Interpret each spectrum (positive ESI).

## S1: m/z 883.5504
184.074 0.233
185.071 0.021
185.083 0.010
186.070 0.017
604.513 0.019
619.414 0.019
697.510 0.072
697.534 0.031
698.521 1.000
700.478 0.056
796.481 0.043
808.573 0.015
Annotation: Ion formula probably C46H84KO13+. This ion alone may not settle the call. Observed at 6.0 min.
Peak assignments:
  m/z 697.510 C36H73O12+
  m/z 184.074 C9H12O4+•

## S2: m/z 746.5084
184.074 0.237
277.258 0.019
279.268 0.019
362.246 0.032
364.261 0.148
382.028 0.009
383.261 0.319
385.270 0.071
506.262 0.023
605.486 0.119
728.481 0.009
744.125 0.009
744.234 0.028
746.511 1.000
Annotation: The ion is C43H73NO7P+. Class: Glycerophospholipids. This scan alone may not settle the call. Observed at 6.3 min.
Peak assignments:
  m/z 746.511 C43H73NO7P+ (precursor)
  m/z 385.270 C18H42O6P+
  m/z 364.261 C18H39NO4P+
  m/z 279.268 C19H35O+
  m/z 184.074 C5H15NO4P+

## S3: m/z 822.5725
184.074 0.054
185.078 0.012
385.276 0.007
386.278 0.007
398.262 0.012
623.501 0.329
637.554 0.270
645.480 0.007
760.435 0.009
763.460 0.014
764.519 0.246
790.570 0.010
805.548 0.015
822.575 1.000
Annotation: Ion formula probably C48H82NNaO6P+. This ion alone may not settle the call. Observed at 6.3 min.

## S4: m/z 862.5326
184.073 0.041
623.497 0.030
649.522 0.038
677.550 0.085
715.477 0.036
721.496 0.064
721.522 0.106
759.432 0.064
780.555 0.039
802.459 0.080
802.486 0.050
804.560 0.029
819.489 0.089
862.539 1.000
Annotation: Tentatively the lipid PE 44:10 (C49H78NO8P, [M+Na]+). Observed at 6.4 min.
Peak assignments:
  m/z 862.539 C49H78NNaO8P+ (precursor)
  m/z 780.555 C49H75NNaO5+

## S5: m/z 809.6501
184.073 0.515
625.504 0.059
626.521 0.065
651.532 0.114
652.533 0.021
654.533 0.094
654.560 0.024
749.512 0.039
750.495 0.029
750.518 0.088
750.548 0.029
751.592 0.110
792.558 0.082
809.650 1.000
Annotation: Likely the lipid SM 42:4;O2 (C47H89N2O6P, [M+H]+). Observed at 6.9 min.
Peak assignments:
  m/z 809.650 C47H90N2O6P+ (precursor)
  m/z 751.592 C44H82NO6P+•
  m/z 654.560 C39H77NO4P+
  m/z 625.504 C36H70N2O4P+
  m/z 184.073 C5H15NO4P+

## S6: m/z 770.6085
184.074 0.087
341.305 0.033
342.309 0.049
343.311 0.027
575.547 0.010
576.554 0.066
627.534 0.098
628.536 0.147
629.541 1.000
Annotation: Ion formula probably C44H84NO9+. This scan alone may not settle the call. Observed at 7.0 min.

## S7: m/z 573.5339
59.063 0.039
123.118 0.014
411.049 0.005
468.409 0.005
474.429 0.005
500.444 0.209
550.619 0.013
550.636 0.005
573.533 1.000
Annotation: Candidate ion formulas, none certain: C37H69N2O2+ 0.51. If right, neutral C37H68N2O2, [M+H]+. Assuming C37H69N2O2+: fragments: 500.444 C33H58NO2+, 123.118 C9H15+. Observed at 7.4 min.

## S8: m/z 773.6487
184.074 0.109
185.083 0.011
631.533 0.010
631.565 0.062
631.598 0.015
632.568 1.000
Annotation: Likely the lipid SM 39:1;O2 (C44H89N2O6P, [M+H]+). This scan alone may not settle the call. Observed at 7.5 min.
Peak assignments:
  m/z 184.074 C5H15NO4P+

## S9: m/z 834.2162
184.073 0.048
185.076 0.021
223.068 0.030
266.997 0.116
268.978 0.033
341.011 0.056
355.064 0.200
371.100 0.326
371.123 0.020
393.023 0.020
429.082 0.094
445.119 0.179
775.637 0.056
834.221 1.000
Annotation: Reads as siloxane background ion. Observed at 7.5 min.

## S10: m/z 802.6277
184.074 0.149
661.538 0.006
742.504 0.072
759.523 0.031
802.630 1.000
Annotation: Ion C45H89NO8P+, likely [M+H]+ of C45H88NO8P; structure open. Class: Glycerophospholipids. Observed at 7.6 min.
Peak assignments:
  m/z 802.630 C45H89NO8P+ (precursor)
  m/z 184.074 C5H15NO4P+

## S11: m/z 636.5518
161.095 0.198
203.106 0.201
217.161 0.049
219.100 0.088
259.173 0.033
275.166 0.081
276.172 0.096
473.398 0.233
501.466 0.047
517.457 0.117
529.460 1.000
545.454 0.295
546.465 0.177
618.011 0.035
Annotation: Ion formula probably C39H74NO5+. Much of the strong signal is not assigned to this ion. Observed at 9.0 min.

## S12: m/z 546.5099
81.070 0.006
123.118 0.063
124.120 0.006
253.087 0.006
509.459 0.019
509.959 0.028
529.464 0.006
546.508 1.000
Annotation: By mass alone: 123.118 C9H15+, 81.070 C6H9+. Observed at 9.6 min.

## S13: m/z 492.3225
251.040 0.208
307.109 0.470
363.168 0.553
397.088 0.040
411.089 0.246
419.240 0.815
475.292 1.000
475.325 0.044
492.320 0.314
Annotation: Ion formula probably C28H47NO4P+. The call may need more than this one scan. Observed at 9.8 min.

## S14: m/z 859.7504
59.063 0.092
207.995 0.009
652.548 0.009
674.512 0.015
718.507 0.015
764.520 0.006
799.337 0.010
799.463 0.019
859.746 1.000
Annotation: Ion formula probably C54H100NO6+. The selected precursor is its M+1 isotope peak. Observed at 10.0 min.

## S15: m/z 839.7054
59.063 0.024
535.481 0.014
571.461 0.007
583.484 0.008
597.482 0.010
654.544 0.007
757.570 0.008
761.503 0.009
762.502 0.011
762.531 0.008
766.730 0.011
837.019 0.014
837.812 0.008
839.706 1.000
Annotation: The ion is C52H96NaO6+. This ion alone may not settle the call. Observed at 10.4 min.

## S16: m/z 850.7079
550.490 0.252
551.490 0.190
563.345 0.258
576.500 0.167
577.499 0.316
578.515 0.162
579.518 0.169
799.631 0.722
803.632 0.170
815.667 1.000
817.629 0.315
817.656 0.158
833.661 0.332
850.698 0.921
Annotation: Ion formula probably C49H97NNaO8+. This ion alone may not settle the call. Observed at 10.4 min.

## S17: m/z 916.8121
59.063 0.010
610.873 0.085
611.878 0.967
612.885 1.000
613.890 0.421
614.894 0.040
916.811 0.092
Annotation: Ion formula probably C58H108NO6+. The selected precursor is its M+2 isotope peak. Observed at 10.5 min.

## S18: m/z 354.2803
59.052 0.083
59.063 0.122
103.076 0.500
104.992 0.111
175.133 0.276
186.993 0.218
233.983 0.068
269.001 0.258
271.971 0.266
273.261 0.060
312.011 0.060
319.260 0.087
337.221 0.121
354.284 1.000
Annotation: By mass alone: 103.076 C5H11O2+. Observed at 12.8 min.

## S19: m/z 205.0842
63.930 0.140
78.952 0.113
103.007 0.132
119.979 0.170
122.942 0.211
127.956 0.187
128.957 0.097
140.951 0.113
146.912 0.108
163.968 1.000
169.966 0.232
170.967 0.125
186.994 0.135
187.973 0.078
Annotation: Reads as inorganic or metal-containing ion. Observed at 16.0 min.

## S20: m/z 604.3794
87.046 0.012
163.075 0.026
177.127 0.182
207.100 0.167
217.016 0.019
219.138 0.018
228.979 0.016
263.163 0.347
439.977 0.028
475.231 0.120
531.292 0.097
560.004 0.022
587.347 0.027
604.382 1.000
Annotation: Candidate ion formulas, none certain: C32H55NNaO8+ 0.17. Observed at 16.7 min.

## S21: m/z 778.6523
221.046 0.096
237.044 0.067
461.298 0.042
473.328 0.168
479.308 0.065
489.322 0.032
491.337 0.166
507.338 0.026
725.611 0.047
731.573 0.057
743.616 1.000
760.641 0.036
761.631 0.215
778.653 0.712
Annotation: Neutral losses: NH3 to 761.631, H2O + NH3 to 743.616. Observed at 17.4 min.

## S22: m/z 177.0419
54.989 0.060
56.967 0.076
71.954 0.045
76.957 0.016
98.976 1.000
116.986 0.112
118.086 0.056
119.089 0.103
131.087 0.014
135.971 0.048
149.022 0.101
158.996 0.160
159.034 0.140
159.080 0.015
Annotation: Reads as metal adduct ion. Observed at 18.3 min.

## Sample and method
Species: Mus musculus
Sample metadata: method: positive ion mode; genotype: db/m control; material: Retina; health: control
Data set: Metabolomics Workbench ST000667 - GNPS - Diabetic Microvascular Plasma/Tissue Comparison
Tags: Metabolomics Workbench, ST000667, MS analysis
MassIVE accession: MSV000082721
